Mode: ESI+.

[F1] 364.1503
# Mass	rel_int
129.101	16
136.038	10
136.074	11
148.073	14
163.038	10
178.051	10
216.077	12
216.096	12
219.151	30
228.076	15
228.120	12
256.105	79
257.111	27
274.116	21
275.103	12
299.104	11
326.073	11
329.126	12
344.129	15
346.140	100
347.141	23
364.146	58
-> Neutral losses: H2O to 346.140. Tentative formulas, best first: C17H22N3O6+, score 0.76. The first would be C17H21N3O6 as [M+H]+. Assuming C17H22N3O6+: assigned ions: 346.140 C17H20N3O5+, 299.104 C16H15N2O4+, 275.103 C14H15N2O4+, 274.116 C14H16N3O3+, 228.076 C12H10N3O2+, 219.151 C13H19N2O+, 216.096 C8H14N3O4+, 216.077 C11H10N3O2+, 178.051 C9H8NO3+, 163.038 C9H7O3+, 136.074 C8H10NO+, 136.038 C7H6NO2+, 129.101 C6H13N2O+. Eluted at 2.5 min.

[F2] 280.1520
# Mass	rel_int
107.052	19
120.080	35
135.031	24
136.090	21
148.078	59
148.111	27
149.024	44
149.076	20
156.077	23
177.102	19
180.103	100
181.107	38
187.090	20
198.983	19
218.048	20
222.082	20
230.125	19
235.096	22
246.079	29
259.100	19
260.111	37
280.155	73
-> Tentative composition C15H22NO4+. This scan alone may not settle the call. Much of the strong signal is not assigned to this ion. Eluted at 2.6 min.

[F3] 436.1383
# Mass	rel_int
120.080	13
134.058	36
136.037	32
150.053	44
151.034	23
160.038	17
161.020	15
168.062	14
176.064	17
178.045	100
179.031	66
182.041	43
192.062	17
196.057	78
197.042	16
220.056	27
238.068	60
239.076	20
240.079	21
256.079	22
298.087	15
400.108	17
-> Tentative formulas, best first: C16H26N3O9S+, score 0.09. Eluted at 2.2 min.

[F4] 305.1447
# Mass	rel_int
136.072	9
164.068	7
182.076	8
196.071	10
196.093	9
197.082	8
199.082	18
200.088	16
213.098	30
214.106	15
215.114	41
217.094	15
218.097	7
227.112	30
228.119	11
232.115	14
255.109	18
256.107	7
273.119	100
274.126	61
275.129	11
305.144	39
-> Neutral losses: CH4O to 273.119. Tentative formulas, best first: C11H21N4O6+, score 0.51. The first would be C11H20N4O6 as [M+H]+. Assuming C11H21N4O6+: peaks explained: 273.119 C10H17N4O5+, 255.109 C10H15N4O4+, 228.119 C6H18N3O6+, 227.112 C9H15N4O3+, 217.094 C7H13N4O4+, 215.114 C8H15N4O3+, 214.106 C10H16NO4+, 213.098 C8H13N4O3+, 200.088 C4H14N3O6+, 199.082 C7H11N4O3+, 196.093 C5H14N3O5+, 196.071 C8H10N3O3+, 182.076 C4H12N3O5+. Eluted at 2.3 min.

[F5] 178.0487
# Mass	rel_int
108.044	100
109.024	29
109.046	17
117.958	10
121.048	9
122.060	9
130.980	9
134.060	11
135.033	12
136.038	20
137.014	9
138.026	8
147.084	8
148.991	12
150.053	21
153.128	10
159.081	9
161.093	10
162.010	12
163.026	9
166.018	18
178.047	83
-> Neutral losses: CO to 150.053, C2H2O to 136.038. Tentative formulas, best first: C9H8NO3+, score 0.19. Eluted at 2.3 min.

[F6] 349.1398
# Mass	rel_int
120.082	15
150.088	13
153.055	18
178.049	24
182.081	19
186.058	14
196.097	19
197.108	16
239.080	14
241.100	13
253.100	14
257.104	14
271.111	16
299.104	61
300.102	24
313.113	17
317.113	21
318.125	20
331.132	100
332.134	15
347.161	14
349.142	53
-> Tentative composition C17H21N2O6+. Eluted at 2.6 min.

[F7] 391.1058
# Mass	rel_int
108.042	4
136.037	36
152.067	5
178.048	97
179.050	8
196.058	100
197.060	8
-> The ion at 196.058 would be the monomer if this is a proton-bound dimer. Tentative formulas, best first: C19H19O9+, score 0.13. Eluted at 2.3 min.

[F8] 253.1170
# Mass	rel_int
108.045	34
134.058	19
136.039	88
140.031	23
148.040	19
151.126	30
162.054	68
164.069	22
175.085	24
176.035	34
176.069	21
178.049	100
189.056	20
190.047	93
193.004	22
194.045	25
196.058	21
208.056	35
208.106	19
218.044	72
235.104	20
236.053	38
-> Neutral losses: C3H9N to 194.045, C3H9NO2 to 162.054. Eluted at 2.4 min.

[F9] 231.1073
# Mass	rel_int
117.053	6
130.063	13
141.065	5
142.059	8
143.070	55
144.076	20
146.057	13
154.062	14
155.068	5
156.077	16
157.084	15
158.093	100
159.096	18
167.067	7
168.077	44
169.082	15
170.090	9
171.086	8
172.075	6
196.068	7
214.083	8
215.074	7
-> Tentative formulas, best first: C8H15N4O4+, score 0.58. The first would be C8H14N4O4 as [M+H]+. Assuming C8H15N4O4+: fragments: 214.083 C8H12N3O4+, 171.086 C6H11N4O2+, 168.077 C7H10N3O2+, 158.093 C6H12N3O2+, 156.077 C6H10N3O2+, 144.076 C5H10N3O2+, 142.059 C5H8N3O2+, 141.065 C6H9N2O2+, 117.053 C5H9O3+. Eluted at 2.2 min.

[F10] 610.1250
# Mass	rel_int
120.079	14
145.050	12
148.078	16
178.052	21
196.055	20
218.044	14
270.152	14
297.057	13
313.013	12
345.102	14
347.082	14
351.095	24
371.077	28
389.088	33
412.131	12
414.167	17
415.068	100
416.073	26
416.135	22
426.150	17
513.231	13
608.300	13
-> Tentative formulas, best first: C26H28NO14S+, score 0.12. Eluted at 1.9 min.

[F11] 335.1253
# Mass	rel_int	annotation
109.065	9	C7H9O+
122.060	12	C7H8NO+
136.040	23	C7H6NO2+
136.076	16	C8H10NO+
163.038	9	C9H7O3+
164.072	24	C9H10NO2+
182.084	17
183.085	20
204.105	10
212.071	17	C13H10NO2+
226.087	9	C14H12NO2+
254.081	14	C15H12NO3+ (loss of CH7NO3)
255.081	9
256.106	10
272.118	9
299.104	48	C16H15N2O4+ (loss of 2 H2O)
300.089	100
301.094	9
316.125	18
317.115	95	C16H17N2O5+ (loss of H2O)
318.102	46
335.125	46	C16H19N2O6+ (precursor)
-> The ion is C16H19N2O6+. Estimated probability 0.97. Eluted at 2.6 min.

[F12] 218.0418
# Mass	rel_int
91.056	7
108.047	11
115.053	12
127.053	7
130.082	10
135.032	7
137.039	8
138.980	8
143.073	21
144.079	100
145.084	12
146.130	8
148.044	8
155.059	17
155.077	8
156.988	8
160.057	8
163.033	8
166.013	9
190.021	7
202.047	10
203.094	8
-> The ion is C9H9NNaO4+. Another ion of the same compound would help confirm this. Much of the strong signal is not assigned to this ion. Eluted at 1.9 min.

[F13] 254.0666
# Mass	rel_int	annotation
106.067	7
108.046	18
120.044	8	C7H6NO+
134.024	21	C7H4NO2+
134.063	18
136.040	30	C7H6NO2+
136.078	5
148.039	22	C8H6NO2+
152.034	15	C7H6NO3+
154.045	7
161.065	5
162.055	28	C9H8NO2+ (loss of C2H4O4)
163.060	8
172.043	5
174.059	7
176.034	8	C9H6NO3+ (loss of C2H6O3)
190.051	32	C10H8NO3+ (loss of CH2O2 + H2O)
190.083	5
191.053	7
218.046	100	C11H8NO4+ (loss of 2 H2O)
219.047	11
236.054	14	C11H10NO5+ (loss of H2O)
-> Tentatively 5-(3-carboxypropanoylamino)-2-hydroxybenzoic acid, O=C(O)CCC(=O)Nc1ccc(O)c(C(=O)O)c1 (C11H11NO6, [M+H]+). Likely class: Benzene and substituted derivatives. Estimated probability 0.64. Eluted at 2.7 min.
Possible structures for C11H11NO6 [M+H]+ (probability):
- 0.64 5-(3-carboxypropanoylamino)-2-hydroxybenzoic acid, O=C(O)CCC(=O)Nc1ccc(O)c(C(=O)O)c1
- 0.36 something else

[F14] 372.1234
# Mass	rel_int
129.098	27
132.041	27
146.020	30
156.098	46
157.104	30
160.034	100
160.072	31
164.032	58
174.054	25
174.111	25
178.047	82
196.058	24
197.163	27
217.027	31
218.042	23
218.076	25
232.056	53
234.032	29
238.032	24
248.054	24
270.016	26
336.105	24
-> Tentative formulas, best first: C15H22N3O6S+, score 0.23. Eluted at 2.3 min.

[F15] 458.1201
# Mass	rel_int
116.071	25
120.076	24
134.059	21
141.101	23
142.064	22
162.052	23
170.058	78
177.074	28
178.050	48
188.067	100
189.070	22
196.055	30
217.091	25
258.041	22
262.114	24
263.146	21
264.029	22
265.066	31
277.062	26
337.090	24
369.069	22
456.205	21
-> Fragments with one fitting formula: 116.071 C5H10NO2+. Tentative formulas, best first: C21H20N3O9+, score 0.14. Eluted at 2.0 min.

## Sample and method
Organism: Homo sapiens
Acquired on: maXis
Study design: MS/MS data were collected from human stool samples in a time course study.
Material: stool
Method: maXis instrument, MS/MS
Study: Human Stool Study from Human Stool
Keywords: Human, Time Course, Stool
